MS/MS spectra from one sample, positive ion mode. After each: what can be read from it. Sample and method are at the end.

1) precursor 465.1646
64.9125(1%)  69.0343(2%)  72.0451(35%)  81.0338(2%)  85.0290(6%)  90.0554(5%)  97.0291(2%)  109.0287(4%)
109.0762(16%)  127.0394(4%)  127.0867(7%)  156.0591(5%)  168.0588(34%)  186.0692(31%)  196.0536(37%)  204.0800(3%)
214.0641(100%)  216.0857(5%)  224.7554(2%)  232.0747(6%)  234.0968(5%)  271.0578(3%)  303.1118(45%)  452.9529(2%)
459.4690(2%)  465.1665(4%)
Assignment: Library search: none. Formula candidates: C17H29N4O9S+ (98% of fragment height). Losses from the precursor: C6H10O5 to 303.1118. Fragments with one fitting formula: 127.0867 C6H11N2O+, 109.0762 C6H9N2+, 85.0290 C4H5O2+, 72.0451 C3H6NO+. Eluted at 86 s.

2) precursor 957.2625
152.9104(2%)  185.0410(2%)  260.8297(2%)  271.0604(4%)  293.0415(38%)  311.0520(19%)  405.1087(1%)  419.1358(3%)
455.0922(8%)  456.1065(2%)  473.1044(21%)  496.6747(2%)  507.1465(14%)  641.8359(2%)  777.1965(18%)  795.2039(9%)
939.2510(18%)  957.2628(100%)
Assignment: Ion formula probably C43H50NaO23+. This ion alone may not settle the call. (p = 0.60). Eluted at 87 s.
Peaks:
271.0604: C15H11O5+
293.0415: C15H10NaO5+
311.0520: C15H12NaO6+
419.1358: C21H23O9+
939.2510: C43H48NaO22+ (loss of H2O)
957.2628: C43H50NaO23+ (precursor)

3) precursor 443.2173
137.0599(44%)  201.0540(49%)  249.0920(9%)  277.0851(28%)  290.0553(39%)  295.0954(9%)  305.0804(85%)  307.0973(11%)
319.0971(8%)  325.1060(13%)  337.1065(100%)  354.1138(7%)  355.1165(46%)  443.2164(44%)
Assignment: Ion formula probably C24H31N2O6+. Eluted at 88 s.

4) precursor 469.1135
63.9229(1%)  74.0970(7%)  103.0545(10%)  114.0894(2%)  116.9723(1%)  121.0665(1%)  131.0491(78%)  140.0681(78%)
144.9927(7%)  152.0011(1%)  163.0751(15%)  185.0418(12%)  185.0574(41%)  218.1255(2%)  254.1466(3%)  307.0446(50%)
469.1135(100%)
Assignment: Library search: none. No confident formula. Fragments with one fitting formula: 103.0545 C8H7+, 74.0970 C4H12N+. Eluted at 90 s.

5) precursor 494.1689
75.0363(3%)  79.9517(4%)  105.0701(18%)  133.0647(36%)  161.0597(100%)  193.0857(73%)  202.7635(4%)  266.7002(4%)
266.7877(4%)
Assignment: Ion C20H32NO11S+, likely [M+NH4]+ of C20H28O11S; structure open. This ion alone may not settle the call. (p = 0.77). Eluted at 91 s.
Peaks:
105.0701: C8H9+
133.0647: C9H9O+
161.0597: C10H9O2+
193.0857: C11H13O3+

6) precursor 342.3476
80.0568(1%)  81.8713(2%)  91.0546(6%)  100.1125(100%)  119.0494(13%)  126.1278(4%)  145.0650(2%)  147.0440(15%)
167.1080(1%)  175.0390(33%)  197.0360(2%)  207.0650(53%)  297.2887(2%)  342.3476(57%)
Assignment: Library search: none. No confident formula. Fragments with one fitting formula: 100.1125 C6H14N+, 91.0546 C7H7+. Eluted at 91 s.

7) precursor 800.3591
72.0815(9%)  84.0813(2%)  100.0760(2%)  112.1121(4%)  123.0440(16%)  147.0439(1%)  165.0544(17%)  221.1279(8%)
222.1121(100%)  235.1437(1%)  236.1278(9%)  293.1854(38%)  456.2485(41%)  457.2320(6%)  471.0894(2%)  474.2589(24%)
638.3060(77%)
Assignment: Ion C40H54N3O14+, likely [M+H]+ of C40H53N3O14; structure open. Class: Phenols. (p = 0.86). Eluted at 92 s.
Peaks:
72.0815: C4H10N+
123.0440: C7H7O2+
165.0544: C9H9O3+
221.1279: C12H17N2O2+
222.1121: C12H16NO3+
236.1278: C13H18NO3+
293.1854: C16H25N2O3+
456.2485: C25H34N3O5+
457.2320: C25H33N2O6+
474.2589: C25H36N3O6+
638.3060: C34H44N3O9+

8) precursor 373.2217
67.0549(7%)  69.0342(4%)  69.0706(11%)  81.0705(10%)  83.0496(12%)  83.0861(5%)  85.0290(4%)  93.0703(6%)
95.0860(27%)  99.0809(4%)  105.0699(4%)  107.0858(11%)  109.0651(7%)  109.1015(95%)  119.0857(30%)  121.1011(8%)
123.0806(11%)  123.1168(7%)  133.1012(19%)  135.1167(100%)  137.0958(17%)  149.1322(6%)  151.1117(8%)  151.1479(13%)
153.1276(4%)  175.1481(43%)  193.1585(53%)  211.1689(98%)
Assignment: Ion C19H33O7+, likely [M+H]+ of C19H32O7; structure open. Class: Fatty Acyls. (p = 0.98). Eluted at 92 s.
Ranked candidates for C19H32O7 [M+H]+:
CC1=CC(=O)CC(C)(C)C1CCC(C)OC1OC(CO)C(O)C(O)C1O, p=0.12
something else, p=0.88
Peaks:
67.0549: C5H7+
69.0706: C5H9+
81.0705: C6H9+
83.0496: C5H7O+
83.0861: C6H11+
85.0290: C4H5O2+
93.0703: C7H9+
95.0860: C7H11+
99.0809: C6H11O+
105.0699: C8H9+
107.0858: C8H11+
109.0651: C7H9O+
109.1015: C8H13+
119.0857: C9H11+
121.1011: C9H13+
123.0806: C8H11O+
123.1168: C9H15+
133.1012: C10H13+
135.1167: C10H15+
137.0958: C9H13O+
149.1322: C11H17+
151.1117: C10H15O+
151.1479: C11H19+
175.1481: C13H19+
193.1585: C13H21O+
211.1689: C13H23O2+

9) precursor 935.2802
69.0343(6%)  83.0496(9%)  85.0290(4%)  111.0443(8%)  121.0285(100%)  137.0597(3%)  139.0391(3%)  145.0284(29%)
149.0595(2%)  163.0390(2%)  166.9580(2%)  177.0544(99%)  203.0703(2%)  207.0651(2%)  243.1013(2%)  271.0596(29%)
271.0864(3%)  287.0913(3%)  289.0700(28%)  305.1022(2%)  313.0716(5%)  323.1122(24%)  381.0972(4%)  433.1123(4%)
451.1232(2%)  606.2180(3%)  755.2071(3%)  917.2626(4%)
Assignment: Ion C43H51O23+, likely [M+H]+ of C43H50O23; structure open. (p = 0.87). Eluted at 93 s.
Ranked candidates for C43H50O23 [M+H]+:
COc1cc(C=CC(=O)OC2C(C)OC(OCC3OC(OC4=C(c5ccc(O)c(O)c5)OC5=CC(O)C=C(OC6OC(CO)C(O)C(O)C6O)C5=C4)C(O)C(O)C3O)C(O)C2O)ccc1O (in silico), p=0.16
something else, p=0.84
Peaks:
69.0343: C4H5O+
83.0496: C5H7O+
111.0443: C6H7O2+
121.0285: C7H5O2+
145.0284: C9H5O2+
177.0544: C10H9O3+
271.0596: C15H11O5+
289.0700: C15H13O6+
313.0716: C17H13O6+
323.1122: C16H19O7+

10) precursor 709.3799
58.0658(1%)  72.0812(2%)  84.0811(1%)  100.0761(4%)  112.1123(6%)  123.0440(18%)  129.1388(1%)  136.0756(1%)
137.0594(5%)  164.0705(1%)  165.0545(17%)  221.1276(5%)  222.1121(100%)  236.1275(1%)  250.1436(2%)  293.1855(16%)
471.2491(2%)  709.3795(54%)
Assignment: Ion formula probably C38H53N4O9+. (p = 0.79). Eluted at 93 s.
Peaks:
112.1123: C7H14N+
123.0440: C7H7O2+
137.0594: C8H9O2+
165.0545: C9H9O3+
221.1276: C12H17N2O2+
222.1121: C12H16NO3+
293.1855: C16H25N2O3+
709.3795: C38H53N4O9+ (precursor)

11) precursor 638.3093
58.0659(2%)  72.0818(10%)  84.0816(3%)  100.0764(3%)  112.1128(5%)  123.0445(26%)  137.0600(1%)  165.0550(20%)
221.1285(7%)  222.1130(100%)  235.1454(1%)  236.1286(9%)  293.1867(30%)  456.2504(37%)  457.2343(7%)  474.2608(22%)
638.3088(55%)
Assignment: Tentatively O=C(CCc1ccc(O)c(O)c1)NCCCCN(CCCNC(=O)CCc1ccc(O)c(O)c1)C(=O)CCc1ccc(O)c(O)c1 (C34H43N3O9, [M+H]+). Class: Phenols. (p = 0.56). Eluted at 100 s.
Ranked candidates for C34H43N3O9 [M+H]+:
O=C(CCc1ccc(O)c(O)c1)NCCCCN(CCCNC(=O)CCc1ccc(O)c(O)c1)C(=O)CCc1ccc(O)c(O)c1, p=0.56
O=C(CCc1ccc(O)c(O)c1)NCCCNCCCCN(C(=O)CCc1ccc(O)c(O)c1)C(=O)CCc1ccc(O)c(O)c1 (in silico), p=0.03
something else, p=0.41
Peaks:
72.0818: C4H10N+
112.1128: C7H14N+
123.0445: C7H7O2+
165.0550: C9H9O3+
221.1285: C12H17N2O2+
222.1130: C12H16NO3+
236.1286: C13H18NO3+
293.1867: C16H25N2O3+
456.2504: C25H34N3O5+
457.2343: C25H33N2O6+
474.2608: C25H36N3O6+
638.3088: C34H44N3O9+ (precursor)

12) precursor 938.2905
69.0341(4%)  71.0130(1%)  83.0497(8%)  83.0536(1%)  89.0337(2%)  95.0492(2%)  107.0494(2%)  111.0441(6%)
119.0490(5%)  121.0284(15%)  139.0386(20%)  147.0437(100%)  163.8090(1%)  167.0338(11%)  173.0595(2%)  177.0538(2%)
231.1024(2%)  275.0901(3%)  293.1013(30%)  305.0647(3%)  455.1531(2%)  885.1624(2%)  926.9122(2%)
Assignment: Ion formula probably C42H52NO23+. (p = 0.63). Eluted at 102 s.
Ranked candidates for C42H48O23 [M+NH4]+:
CC1OC(OCC2OC(OC3=Cc4c(cc(O)cc4OC4OC(CO)C(O)C(O)C4O)OC3c3cc(O)c(O)c(O)c3)C(O)C(O)C2O)C(O)C(O)C1OC(=O)C=Cc1ccc(O)cc1, p=0.15
CC1OC(OCC2OC(OC3=Cc4c(cc(O)cc4OC4OC(CO)C(O)C(O)C4O)OC3c3cc(O)c(O)c(O)c3)C(O)C(O)C2O)C(O)C(OC(=O)C=Cc2ccc(O)cc2)C1O, p=0.06
CC1OC(OCC2OC(OC3=Cc4c(cc(O)cc4OC4OC(COC(=O)C=Cc5ccc(O)cc5)C(O)C(O)C4O)OC3c3cc(O)c(O)c(O)c3)C(O)C(O)C2O)C(O)C(O)C1O, p=0.04
something else, p=0.75
Peaks:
69.0341: C4H5O+
83.0497: C5H7O+
111.0441: C6H7O2+
119.0490: C8H7O+
121.0284: C7H5O2+
139.0386: C7H7O3+
147.0437: C9H7O2+
167.0338: C8H7O4+
293.1013: C15H17O6+

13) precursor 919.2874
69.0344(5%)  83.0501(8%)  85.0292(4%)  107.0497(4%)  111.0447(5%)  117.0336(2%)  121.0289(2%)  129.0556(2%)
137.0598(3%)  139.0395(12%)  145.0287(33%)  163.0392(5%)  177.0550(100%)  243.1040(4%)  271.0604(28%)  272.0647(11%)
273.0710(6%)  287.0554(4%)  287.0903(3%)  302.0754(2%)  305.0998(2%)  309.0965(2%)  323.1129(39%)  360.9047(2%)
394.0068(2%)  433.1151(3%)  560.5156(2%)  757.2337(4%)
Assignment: Ion C43H51O22+, likely [M+H]+ of C43H50O22; structure open. (p = 0.77). Eluted at 104 s.
Ranked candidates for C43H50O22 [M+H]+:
COc1cc(C=CC(=O)OC2C(C)OC(OCC3OC(OC4=C(c5ccc(O)cc5)OC5=CC(O)C=C(OC6OC(CO)C(O)C(O)C6O)C5=C4)C(O)C(O)C3O)C(O)C2O)ccc1O (in silico), p=0.14
something else, p=0.86
Peaks:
69.0344: C4H5O+
83.0501: C5H7O+
111.0447: C6H7O2+
139.0395: C7H7O3+
145.0287: C9H5O2+
163.0392: C9H7O3+
177.0550: C10H9O3+
271.0604: C15H11O5+
323.1129: C16H19O7+
757.2337: C37H41O17+

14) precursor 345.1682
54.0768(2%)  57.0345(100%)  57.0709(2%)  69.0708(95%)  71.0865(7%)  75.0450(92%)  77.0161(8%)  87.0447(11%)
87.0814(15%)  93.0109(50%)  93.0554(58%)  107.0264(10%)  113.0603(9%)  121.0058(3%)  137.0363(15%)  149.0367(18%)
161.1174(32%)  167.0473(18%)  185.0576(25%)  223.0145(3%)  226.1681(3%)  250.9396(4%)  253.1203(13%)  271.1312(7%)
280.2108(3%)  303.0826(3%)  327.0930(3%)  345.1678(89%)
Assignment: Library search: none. No confident formula. Fragments with one fitting formula: 161.1174 C8H17O3+, 113.0603 C6H9O2+, 93.0554 C3H9O3+, 87.0814 C5H11O+, 87.0447 C4H7O2+. Eluted at 105 s.

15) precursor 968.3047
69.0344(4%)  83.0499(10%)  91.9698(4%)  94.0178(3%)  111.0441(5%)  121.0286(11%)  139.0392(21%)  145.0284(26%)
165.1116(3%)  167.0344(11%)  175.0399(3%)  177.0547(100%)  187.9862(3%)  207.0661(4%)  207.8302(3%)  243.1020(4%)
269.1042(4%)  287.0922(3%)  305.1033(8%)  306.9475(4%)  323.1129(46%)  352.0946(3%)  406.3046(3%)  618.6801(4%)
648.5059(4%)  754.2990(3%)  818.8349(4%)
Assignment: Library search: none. No confident formula. Fragments with one fitting formula: 139.0392 C7H7O3+, 83.0499 C5H7O+. Eluted at 107 s.

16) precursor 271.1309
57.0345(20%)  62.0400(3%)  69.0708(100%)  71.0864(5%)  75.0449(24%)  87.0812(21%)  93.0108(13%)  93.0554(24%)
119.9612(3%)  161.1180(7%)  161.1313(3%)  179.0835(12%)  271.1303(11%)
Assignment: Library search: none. Formula candidates: C10H24O6P+ (83% of fragment height). Fragments with one fitting formula: 161.1180 C8H17O3+, 93.0554 C3H9O3+, 87.0812 C5H11O+, 75.0449 C3H7O2+, 69.0708 C5H9+. Eluted at 107 s.

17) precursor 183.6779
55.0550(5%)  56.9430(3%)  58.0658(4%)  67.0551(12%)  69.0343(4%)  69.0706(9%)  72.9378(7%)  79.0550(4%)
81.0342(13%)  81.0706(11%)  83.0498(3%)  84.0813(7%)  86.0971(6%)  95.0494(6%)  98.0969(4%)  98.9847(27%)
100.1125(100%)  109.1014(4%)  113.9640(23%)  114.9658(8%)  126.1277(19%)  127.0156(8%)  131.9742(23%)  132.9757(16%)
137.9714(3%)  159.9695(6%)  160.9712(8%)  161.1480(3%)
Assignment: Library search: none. No confident formula. Eluted at 108 s.

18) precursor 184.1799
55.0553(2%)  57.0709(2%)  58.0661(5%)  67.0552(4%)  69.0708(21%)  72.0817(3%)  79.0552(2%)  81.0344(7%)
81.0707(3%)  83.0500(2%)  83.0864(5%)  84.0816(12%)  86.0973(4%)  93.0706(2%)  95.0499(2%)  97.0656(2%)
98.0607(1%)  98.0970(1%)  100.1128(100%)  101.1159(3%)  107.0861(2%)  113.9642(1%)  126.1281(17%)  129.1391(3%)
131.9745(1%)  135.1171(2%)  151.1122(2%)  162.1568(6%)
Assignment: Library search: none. Formula candidates: C10H22N3+ (58% of fragment height). Fragments with one fitting formula: 126.1281 C8H16N+, 100.1128 C6H14N+, 84.0816 C5H10N+, 83.0864 C6H11+. Eluted at 113 s.

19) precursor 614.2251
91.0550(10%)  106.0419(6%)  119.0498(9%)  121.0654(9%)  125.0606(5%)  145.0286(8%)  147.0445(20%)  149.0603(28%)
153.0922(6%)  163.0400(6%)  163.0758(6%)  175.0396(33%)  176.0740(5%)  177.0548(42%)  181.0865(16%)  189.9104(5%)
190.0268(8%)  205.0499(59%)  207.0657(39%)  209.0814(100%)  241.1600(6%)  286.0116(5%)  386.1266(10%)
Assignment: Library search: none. No confident formula. Fragments with one fitting formula: 121.0654 C8H9O+, 91.0550 C7H7+. Eluted at 114 s.

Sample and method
Sample origin: Solanum tuberosum
Instrument: Orbitrap
Study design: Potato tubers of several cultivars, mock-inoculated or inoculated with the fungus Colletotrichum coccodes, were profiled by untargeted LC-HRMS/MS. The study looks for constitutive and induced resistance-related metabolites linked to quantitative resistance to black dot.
Extract: methanol with 1% acetic acid
Material: tuber skin (periderm)
Repository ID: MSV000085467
